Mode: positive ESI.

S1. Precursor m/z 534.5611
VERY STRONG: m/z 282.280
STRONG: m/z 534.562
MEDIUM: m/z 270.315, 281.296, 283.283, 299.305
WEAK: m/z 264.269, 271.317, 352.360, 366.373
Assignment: Ranked ion formulas (unconfirmed): C36H72NO+ (score 0.55, explains 37%). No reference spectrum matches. Eluted at 12.0 min.

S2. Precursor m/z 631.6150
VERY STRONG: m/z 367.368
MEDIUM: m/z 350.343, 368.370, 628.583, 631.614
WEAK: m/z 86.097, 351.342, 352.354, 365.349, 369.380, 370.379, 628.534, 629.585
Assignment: Tentatively N-[5-[[(Z)-octadec-9-enoyl]amino]pentyl]octadec-9-enamide, CCCCCCCCC=CCCCCCCCC(=O)NCCCCCNC(=O)CCCCCCCC=CCCCCCCCC or a related isomer (C41H78N2O2, [M+H]+). Class: Fatty Acyls. (p = 0.62). Eluted at 12.1 min.
Possible structures for C41H78N2O2 [M+H]+ (probability): 62% N-[5-[[(Z)-octadec-9-enoyl]amino]pentyl]octadec-9-enamide, CCCCCCCCC=CCCCCCCCC(=O)NCCCCCNC(=O)CCCCCCCC=CCCCCCCCC; 38% something else
Assigned peaks: 86.097 = C5H12N+; 350.343 = C23H44NO+; 367.368 = C23H47N2O+; 631.614 = precursor

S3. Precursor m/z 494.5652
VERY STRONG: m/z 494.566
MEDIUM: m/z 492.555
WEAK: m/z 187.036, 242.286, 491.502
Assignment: Likely inorganic or metal-containing ion. (p = 0.65). Eluted at 12.2 min.

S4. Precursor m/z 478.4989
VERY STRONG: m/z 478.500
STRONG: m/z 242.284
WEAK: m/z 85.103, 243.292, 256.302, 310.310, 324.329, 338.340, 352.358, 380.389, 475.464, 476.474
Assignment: Likely formula C32H63NO ([M+H]+, ion C32H64NO+). (p = 0.72). Eluted at 12.2 min.
Assigned peaks: 242.284 = C16H36N+; 352.358 = C23H46NO+; 380.389 = C25H50NO+; 478.500 = precursor

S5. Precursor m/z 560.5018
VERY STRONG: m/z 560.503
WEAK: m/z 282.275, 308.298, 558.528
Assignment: Tentative composition C36H66NO3+. This scan alone may not settle the call. Eluted at 12.4 min.

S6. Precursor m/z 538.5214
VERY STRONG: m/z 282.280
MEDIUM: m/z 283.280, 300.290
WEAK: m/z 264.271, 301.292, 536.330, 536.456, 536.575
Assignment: Ranked ion formulas (unconfirmed): C34H68NO3+ (score 0.45, explains 49%). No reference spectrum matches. Eluted at 12.4 min.

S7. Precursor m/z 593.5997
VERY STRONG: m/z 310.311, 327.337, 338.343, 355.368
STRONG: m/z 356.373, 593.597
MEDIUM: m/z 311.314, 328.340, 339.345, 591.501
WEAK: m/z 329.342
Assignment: Tentatively CCCCCCCCCCCCCCCCCC(=O)NCCNC(=O)CCCCCCCCCCCCCCCCC or a related isomer (C38H76N2O2, [M+H]+). (p = 0.57). Eluted at 12.7 min.
Possible structures for C38H76N2O2 [M+H]+ (probability): 57% CCCCCCCCCCCCCCCCCC(=O)NCCNC(=O)CCCCCCCCCCCCCCCCC; 43% something else
Assigned peaks: 310.311 = C20H40NO+; 327.337 = C20H43N2O+; 338.343 = C22H44NO+; 355.368 = C22H47N2O+; 593.597 = precursor

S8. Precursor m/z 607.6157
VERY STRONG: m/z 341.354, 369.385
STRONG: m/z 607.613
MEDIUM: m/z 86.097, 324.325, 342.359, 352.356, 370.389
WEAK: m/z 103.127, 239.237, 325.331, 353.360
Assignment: Ranked ion formulas (unconfirmed): C39H79N2O2+ (score 0.17, explains 42%). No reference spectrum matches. Eluted at 12.9 min.

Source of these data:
Source given for the study: food metagenome
Instrument: maXis
Method: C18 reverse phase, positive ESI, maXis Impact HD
Extract: ethanol-water
Material: food
Dataset: GFOP - Food - Plate1-26;28
